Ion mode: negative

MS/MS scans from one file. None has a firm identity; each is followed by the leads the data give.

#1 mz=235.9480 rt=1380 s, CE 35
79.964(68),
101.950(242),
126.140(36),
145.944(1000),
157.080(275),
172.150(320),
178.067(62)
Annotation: Reads as inorganic or metal-containing ion.

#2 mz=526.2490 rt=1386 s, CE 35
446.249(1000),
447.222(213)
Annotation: Ion formula probably C26H40NO8S-. This scan alone may not settle the call.

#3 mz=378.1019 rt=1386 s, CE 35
298.145(1000) = C18H20NO3- (loss of SO3),
299.148(56)
Annotation: Ion formula probably C18H20NO6S-.

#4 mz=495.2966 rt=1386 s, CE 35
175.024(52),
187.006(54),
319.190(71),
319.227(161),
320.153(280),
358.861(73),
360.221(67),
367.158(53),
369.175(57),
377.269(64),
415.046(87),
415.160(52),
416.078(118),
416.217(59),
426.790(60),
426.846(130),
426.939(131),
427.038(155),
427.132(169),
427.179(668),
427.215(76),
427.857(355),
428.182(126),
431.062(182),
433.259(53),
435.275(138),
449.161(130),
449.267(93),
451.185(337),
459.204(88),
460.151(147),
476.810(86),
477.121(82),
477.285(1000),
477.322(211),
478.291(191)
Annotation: Ion formula probably C27H43O8-. Some main peaks are unassigned, so the spectrum may be mixed.

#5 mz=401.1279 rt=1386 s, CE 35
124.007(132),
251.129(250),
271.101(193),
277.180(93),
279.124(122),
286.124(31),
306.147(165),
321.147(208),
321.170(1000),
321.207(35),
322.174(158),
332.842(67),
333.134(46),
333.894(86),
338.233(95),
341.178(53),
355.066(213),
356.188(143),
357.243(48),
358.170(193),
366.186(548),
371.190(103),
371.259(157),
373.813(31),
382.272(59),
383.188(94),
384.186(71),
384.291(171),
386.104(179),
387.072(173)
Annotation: Ion formula probably C18H25O8S-.

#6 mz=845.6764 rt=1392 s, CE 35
785.653(1000) = C45H90N2O6P- (loss of C2H4O2),
786.657(281)
Annotation: Tentatively the lipid SM 41:1;O2 (C46H93N2O6P, [M+HCOO]-).

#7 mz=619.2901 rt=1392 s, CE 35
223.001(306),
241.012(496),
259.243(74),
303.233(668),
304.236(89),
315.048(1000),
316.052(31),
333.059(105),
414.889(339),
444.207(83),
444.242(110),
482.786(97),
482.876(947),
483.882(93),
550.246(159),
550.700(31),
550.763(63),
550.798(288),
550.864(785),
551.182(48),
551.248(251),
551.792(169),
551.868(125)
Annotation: C29H48O12P-; most likely C29H49O12P as [M-H]-. No structure assigned.

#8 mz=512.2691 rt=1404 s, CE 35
432.311(1000) = C26H42NO4- (loss of SO3),
433.314(226)
Annotation: Likely Sulfoglycolithocholic acid, CC(CCC(=O)NCC(=O)O)C1CCC2C3CCC4CC(OS(=O)(=O)O)CCC4(C)C3CCC12C or a close isomer (C26H43NO7S, [M-H]-).
Ranked candidates for C26H43NO7S [M-H]-: Sulfoglycolithocholic acid, CC(CCC(=O)NCC(=O)O)C1CCC2C3CCC4CC(OS(=O)(=O)O)CCC4(C)C3CCC12C (20%); not listed (80%)

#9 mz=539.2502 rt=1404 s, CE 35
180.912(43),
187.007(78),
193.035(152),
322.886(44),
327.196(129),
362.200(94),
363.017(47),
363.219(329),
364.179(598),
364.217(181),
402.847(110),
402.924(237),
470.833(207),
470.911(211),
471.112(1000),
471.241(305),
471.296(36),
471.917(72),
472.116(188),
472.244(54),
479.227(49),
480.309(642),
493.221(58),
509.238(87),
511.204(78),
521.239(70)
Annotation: Ion formula probably C27H39O11-. Some main peaks are unassigned, so the spectrum may be mixed.

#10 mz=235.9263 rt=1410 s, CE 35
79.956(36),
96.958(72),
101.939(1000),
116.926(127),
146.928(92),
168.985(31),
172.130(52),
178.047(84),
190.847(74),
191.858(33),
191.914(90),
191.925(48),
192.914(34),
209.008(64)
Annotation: Reads as inorganic or metal-containing ion.

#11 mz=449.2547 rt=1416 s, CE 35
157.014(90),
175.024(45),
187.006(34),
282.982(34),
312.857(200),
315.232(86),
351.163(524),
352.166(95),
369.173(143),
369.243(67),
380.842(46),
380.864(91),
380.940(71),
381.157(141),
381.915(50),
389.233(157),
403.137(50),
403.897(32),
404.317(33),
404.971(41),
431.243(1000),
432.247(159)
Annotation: Ion formula probably C25H37O7-.

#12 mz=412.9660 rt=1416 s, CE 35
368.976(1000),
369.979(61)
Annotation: Reads as inorganic or metal-containing ion.

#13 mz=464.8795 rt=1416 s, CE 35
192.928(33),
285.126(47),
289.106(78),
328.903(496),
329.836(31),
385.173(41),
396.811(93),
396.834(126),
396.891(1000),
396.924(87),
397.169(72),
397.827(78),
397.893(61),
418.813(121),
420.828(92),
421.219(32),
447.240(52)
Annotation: Reads as inorganic or metal-containing ion.

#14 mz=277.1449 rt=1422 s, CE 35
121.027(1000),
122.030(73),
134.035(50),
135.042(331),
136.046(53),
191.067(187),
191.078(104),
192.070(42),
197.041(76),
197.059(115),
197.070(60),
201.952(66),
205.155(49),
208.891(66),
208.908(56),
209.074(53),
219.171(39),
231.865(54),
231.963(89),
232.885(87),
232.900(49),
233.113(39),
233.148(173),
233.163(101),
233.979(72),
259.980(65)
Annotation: Ion formula probably C16H21O4-. Some main peaks are unassigned, so the spectrum may be mixed.

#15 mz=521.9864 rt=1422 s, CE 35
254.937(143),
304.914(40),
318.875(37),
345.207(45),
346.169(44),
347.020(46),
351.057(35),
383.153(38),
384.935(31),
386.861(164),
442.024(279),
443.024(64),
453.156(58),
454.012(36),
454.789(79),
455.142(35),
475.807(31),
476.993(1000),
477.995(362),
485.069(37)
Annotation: Ion formula probably C10H15N5O14P3-.

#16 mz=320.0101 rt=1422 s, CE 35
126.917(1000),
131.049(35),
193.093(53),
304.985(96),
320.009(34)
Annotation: Reads as inorganic or metal-containing ion.
